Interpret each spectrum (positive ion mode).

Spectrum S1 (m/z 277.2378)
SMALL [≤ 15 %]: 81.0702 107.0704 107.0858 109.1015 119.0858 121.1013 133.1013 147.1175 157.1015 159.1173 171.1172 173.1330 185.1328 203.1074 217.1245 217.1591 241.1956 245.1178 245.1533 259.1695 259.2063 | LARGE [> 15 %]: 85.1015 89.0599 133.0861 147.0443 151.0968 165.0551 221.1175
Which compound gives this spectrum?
Tentatively 2-[2-(2-nonoxyethoxy)ethoxy]ethanol, CCCCCCCCCOCCOCCOCCO (C15H32O4, [M+H]+). Estimated probability 0.59. Retention 604 s.
Peak assignments: 151.0968 = C6H15O4+ | 133.1013 = C10H13+ | 107.0704 = C4H11O3+ | 85.1015 = C6H13+
Possible structures for C15H32O4 [M+H]+ (probability): 2-[2-(2-nonoxyethoxy)ethoxy]ethanol, CCCCCCCCCOCCOCCOCCO, p=0.59 | something else, p=0.41

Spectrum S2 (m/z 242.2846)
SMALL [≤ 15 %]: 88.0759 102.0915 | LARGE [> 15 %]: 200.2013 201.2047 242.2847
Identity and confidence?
Composition C16H36N+; not identified further. Some main peaks are unassigned, so the spectrum may be mixed. Retention 608 s.

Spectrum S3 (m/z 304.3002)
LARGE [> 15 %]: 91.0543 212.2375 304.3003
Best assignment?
[M]+ of C21H38N: Benzododecinium, CCCCCCCCCCCC[N+](C)(C)Cc1ccccc1, or an isomer much like it. Class: Benzene and substituted derivatives. Estimated probability 0.97. Retention 608 s.
Peak assignments: 304.3003 = precursor | 212.2375 = C14H30N+ loss of C7H8 | 91.0543 = C7H7+
Possible structures for C21H38N [M]+ (probability): Benzododecinium, CCCCCCCCCCCC[N+](C)(C)Cc1ccccc1, p=0.97 | something else, p=0.03

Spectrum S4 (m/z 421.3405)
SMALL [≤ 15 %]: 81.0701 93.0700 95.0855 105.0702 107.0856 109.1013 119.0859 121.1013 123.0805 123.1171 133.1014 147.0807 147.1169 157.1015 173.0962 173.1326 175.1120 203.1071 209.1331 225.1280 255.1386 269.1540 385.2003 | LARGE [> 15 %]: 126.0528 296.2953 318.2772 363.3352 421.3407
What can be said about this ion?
Likely formula C23H46N2O3 ([M+Na]+, ion C23H46N2NaO3+). Estimated probability 0.75. Retention 614 s.
Peak assignments: 421.3407 = precursor | 363.3352 = C21H44N2NaO+ loss of C2H2O2 | 318.2772 = C19H37NNaO+ | 296.2953 = C19H38NO+ | 175.1120 = C12H15O+ | 173.1326 = C13H17+ | 173.0962 = C12H13O+ | 157.1015 = C12H13+ | 147.1169 = C11H15+ | 147.0807 = C10H11O+ | 133.1014 = C10H13+ | 126.0528 = C4H9NNaO2+ | 123.1171 = C9H15+ | 123.0805 = C8H11O+ | 121.1013 = C9H13+ | 119.0859 = C9H11+ | 109.1013 = C8H13+ | 107.0856 = C8H11+ | 105.0702 = C8H9+ | 95.0855 = C7H11+ | 93.0700 = C7H9+ | 81.0701 = C6H9+
Possible structures for C23H46N2O3 [M+Na]+ (probability): pendecamaine, CCCCCCCCCCCCCCCC(=O)NCCC[N+](C)(C)CC(=O)[O-], p=0.52 | CCCCCCCCC(CCCCCC)C([O-])=NCCC[N+](C)(C)CC(=O)O, p=0.07 | something else, p=0.41

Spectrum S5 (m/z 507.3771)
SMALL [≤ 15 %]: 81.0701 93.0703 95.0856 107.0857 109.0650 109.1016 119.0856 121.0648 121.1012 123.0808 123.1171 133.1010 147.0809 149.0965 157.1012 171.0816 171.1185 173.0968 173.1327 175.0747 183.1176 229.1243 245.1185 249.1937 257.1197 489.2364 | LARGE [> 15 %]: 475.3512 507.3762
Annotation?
Likely formula C27H52N2O5 ([M+Na]+, ion C27H52N2NaO5+). Estimated probability 0.77. Retention 596 s.
Peak assignments: 507.3762 = precursor | 475.3512 = C26H48N2NaO4+ loss of CH4O | 249.1937 = C13H26N2NaO+ | 173.0968 = C12H13O+ | 123.0808 = C8H11O+ | 119.0856 = C9H11+ | 109.1016 = C8H13+ | 109.0650 = C7H9O+ | 95.0856 = C7H11+

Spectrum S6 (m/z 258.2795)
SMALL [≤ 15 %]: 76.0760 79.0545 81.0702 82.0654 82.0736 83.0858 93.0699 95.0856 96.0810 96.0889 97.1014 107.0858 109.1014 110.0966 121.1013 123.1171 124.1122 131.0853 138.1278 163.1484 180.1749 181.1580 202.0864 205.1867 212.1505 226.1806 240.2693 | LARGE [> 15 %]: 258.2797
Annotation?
Composition C16H36NO+; not identified further. A better scan would help confirm this. Retention 612 s.

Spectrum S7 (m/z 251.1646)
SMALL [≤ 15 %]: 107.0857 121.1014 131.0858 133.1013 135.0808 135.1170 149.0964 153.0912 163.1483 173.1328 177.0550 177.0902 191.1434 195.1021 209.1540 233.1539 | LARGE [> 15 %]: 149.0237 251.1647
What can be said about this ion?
Likely formula C15H22O3 ([M+H]+, ion C15H23O3+). Retention 605 s.

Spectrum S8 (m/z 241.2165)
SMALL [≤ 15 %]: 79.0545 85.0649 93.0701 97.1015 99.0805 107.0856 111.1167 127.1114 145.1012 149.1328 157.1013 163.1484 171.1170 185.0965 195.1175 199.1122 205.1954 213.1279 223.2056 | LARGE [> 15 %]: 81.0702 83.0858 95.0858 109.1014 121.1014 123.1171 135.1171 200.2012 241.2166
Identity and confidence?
Likely formula C15H28O2 ([M+H]+, ion C15H29O2+). Estimated probability 0.86. Retention 620 s.
Peak assignments: 241.2166 = precursor | 223.2056 = C15H27O+ loss of H2O | 205.1954 = C15H25+ loss of 2 H2O | 163.1484 = C12H19+ loss of C3H10O2 | 127.1114 = C8H15O+ | 123.1171 = C9H15+ | 121.1014 = C9H13+ | 111.1167 = C8H15+ | 109.1014 = C8H13+ | 107.0856 = C8H11+ | 99.0805 = C6H11O+ | 97.1015 = C7H13+ | 95.0858 = C7H11+ | 93.0701 = C7H9+ | 85.0649 = C5H9O+ | 83.0858 = C6H11+ | 81.0702 = C6H9+ | 79.0545 = C6H7+

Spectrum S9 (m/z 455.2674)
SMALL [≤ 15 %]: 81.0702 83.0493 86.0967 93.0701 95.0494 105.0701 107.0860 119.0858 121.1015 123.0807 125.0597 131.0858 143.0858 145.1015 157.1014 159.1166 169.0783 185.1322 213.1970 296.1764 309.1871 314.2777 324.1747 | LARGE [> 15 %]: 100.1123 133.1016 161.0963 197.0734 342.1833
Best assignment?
Fragments with one fitting formula: 133.1016 C10H13+, 119.0858 C9H11+, 107.0860 C8H11+, 105.0701 C8H9+, 100.1123 C6H14N+, 86.0967 C5H12N+. Retention 615 s.

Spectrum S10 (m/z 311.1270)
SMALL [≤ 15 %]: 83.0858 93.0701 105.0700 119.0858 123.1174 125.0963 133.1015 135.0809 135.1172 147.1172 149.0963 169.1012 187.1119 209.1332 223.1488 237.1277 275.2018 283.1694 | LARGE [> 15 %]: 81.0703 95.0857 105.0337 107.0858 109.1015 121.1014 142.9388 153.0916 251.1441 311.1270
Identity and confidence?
Best ion formula, uncertain: C19H19O4+. Possibly formed in the source. Estimated probability 0.55. Retention 599 s.
Peak assignments: 311.1270 = precursor | 237.1277 = C17H17O+ loss of C2H2O3 | 223.1488 = C17H19+ loss of C2O4 | 209.1332 = C16H17+ | 187.1119 = C13H15O+ | 169.1012 = C13H13+ | 153.0916 = C9H13O2+ | 149.0963 = C10H13O+ | 147.1172 = C11H15+ | 135.0809 = C9H11O+ | 133.1015 = C10H13+ | 125.0963 = C8H13O+ | 121.1014 = C9H13+ | 119.0858 = C9H11+ | 109.1015 = C8H13+ | 107.0858 = C8H11+ | 105.0700 = C8H9+ | 105.0337 = C7H5O+ | 95.0857 = C7H11+ | 93.0701 = C7H9+ | 83.0858 = C6H11+ | 81.0703 = C6H9+

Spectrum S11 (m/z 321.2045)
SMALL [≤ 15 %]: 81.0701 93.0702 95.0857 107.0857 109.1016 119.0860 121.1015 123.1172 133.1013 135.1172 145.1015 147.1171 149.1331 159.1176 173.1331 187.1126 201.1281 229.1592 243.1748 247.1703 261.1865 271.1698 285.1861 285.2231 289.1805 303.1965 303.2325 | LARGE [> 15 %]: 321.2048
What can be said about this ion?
Best ion formula, uncertain: C17H30NaO4+. This ion alone may not settle the call. Estimated probability 0.86. Retention 619 s.
Peak assignments: 321.2048 = precursor | 247.1703 = C16H23O2+ loss of CH7NaO2 | 243.1748 = C17H23O+ loss of H7NaO3 | 229.1592 = C16H21O+ loss of CH9NaO3 | 201.1281 = C14H17O+ | 173.1331 = C13H17+ | 159.1176 = C12H15+ | 149.1331 = C11H17+ | 147.1171 = C11H15+ | 145.1015 = C11H13+ | 135.1172 = C10H15+ | 133.1013 = C10H13+ | 123.1172 = C9H15+ | 121.1015 = C9H13+ | 119.0860 = C9H11+ | 109.1016 = C8H13+ | 107.0857 = C8H11+ | 95.0857 = C7H11+ | 93.0702 = C7H9+ | 81.0701 = C6H9+

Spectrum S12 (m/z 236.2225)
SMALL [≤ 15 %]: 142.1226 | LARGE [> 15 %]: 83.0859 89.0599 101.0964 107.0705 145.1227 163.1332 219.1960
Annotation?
[M+NH4]+ of C12H26O3, probably 1-[2-(2-butoxyethoxy)ethoxy]butane, CCCCOCCOCCOCCCC. Class: Organooxygen compounds. Estimated probability 0.80. Retention 598 s.
Peak assignments: 219.1960 = C12H27O3+ loss of NH3 | 163.1332 = C8H19O3+ (*OCCOCCOCCCC) | 107.0705 = C4H11O3+ | 101.0964 = C6H13O+ (*CCOCCCC) | 83.0859 = C6H11+
Possible structures for C12H26O3 [M+NH4]+ (probability): 1-[2-(2-butoxyethoxy)ethoxy]butane, CCCCOCCOCCOCCCC, p=0.80 | something else, p=0.20

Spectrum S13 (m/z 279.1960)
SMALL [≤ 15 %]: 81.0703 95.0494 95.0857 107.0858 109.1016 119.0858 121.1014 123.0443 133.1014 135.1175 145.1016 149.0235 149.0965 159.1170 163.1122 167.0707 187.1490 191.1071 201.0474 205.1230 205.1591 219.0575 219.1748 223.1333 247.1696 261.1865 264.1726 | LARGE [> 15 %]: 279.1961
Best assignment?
Likely formula C17H26O3 ([M+H]+, ion C17H27O3+). Estimated probability 0.90. Retention 605 s.
Peak assignments: 279.1961 = precursor | 264.1726 = C16H24O3+• | 247.1696 = C16H23O2+ loss of CH4O | 223.1333 = C13H19O3+ loss of C4H8 | 219.1748 = C15H23O+ loss of C2H4O2 | 205.1591 = C14H21O+ loss of C3H6O2 | 205.1230 = C13H17O2+ loss of C4H10O | 191.1071 = C12H15O2+ loss of C5H12O | 187.1490 = C14H19+ loss of C3H8O3 | 167.0707 = C9H11O3+ | 163.1122 = C11H15O+ | 159.1170 = C12H15+ | 149.0965 = C10H13O+ | 145.1016 = C11H13+ | 135.1175 = C10H15+ | 133.1014 = C10H13+ | 123.0443 = C7H7O2+ | 121.1014 = C9H13+ | 119.0858 = C9H11+ | 109.1016 = C8H13+ | 107.0858 = C8H11+ | 95.0857 = C7H11+ | 95.0494 = C6H7O+ | 81.0703 = C6H9+

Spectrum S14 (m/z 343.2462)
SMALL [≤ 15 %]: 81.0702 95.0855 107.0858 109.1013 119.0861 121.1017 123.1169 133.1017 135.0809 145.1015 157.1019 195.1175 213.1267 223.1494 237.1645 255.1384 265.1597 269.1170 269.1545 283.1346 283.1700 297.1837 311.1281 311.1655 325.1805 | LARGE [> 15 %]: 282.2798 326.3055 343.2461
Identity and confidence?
Composition C17H36NaO5+; not identified further. This ion alone may not settle the call. Retention 605 s.

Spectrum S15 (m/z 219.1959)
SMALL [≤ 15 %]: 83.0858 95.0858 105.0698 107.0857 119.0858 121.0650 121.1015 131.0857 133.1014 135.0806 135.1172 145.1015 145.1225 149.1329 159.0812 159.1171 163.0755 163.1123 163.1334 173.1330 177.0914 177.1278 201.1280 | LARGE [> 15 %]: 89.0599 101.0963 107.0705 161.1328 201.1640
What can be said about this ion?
[M+H]+ of C12H26O3; a weak lead is 1-[2-(2-butoxyethoxy)ethoxy]butane, CCCCOCCOCCOCCCC or something close to it. Class: Organooxygen compounds. Estimated probability 0.51. Retention 598 s.
Peak assignments: 163.1334 = C8H19O3+ loss of C4H8 | 145.1225 = C8H17O2+ loss of C4H10O | 121.1015 = C9H13+ loss of C3H14O3 | 107.0705 = C4H11O3+ | 101.0963 = C6H13O+ | 83.0858 = C6H11+

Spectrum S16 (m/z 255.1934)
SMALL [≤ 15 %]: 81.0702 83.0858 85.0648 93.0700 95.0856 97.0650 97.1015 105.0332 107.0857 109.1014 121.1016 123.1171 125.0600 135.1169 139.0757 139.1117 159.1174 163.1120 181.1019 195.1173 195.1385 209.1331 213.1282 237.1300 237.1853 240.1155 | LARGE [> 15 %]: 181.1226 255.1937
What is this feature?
Composition C13H28NaO3+; not identified further. This ion alone may not settle the call. Retention 603 s.

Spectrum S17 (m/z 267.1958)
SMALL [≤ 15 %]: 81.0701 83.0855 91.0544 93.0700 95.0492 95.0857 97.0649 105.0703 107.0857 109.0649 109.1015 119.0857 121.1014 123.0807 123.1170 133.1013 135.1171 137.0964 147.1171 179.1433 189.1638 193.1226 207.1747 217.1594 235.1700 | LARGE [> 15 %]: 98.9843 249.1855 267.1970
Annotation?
Composition C16H27O3+; not identified further. Some main peaks are unassigned, so the spectrum may be mixed. Retention 612 s.

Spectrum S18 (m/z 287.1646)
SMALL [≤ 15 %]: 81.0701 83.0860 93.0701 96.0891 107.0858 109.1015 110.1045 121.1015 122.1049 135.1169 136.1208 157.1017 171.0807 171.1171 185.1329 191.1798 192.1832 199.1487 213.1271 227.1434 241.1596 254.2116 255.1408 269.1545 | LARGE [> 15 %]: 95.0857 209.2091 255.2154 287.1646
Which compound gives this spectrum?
Composition C18H23O3+; not identified further. Some main peaks are unassigned, so the spectrum may be mixed. Retention 600 s.

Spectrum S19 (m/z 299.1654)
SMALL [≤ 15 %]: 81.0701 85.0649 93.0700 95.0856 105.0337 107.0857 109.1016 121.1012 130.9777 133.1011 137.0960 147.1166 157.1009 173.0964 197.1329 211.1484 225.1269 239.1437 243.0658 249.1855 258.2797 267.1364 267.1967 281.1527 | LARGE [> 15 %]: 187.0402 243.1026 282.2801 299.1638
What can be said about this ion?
Best ion formula, uncertain: C19H23O3+. Estimated probability 0.76. Retention 609 s.
Peak assignments: 299.1638 = precursor | 243.1026 = C15H15O3+ loss of C4H8 | 239.1437 = C17H19O+ loss of C2H4O2 | 225.1269 = C16H17O+ loss of C3H6O2 | 211.1484 = C16H19+ loss of C3H4O3 | 197.1329 = C15H17+ | 187.0402 = C11H7O3+ | 173.0964 = C12H13O+ | 157.1009 = C12H13+ | 147.1166 = C11H15+ | 137.0960 = C9H13O+ | 133.1011 = C10H13+ | 121.1012 = C9H13+ | 109.1016 = C8H13+ | 107.0857 = C8H11+ | 105.0337 = C7H5O+ | 95.0856 = C7H11+ | 93.0700 = C7H9+ | 85.0649 = C5H9O+ | 81.0701 = C6H9+

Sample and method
Source given for the study: environmental samples
Mass spectrometer: Q Exactive
Method: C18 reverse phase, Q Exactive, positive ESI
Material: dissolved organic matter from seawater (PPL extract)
Extract: solid phase extraction (PPL), methanol
Data set: Lab ETNP 2017 and 2018
Repository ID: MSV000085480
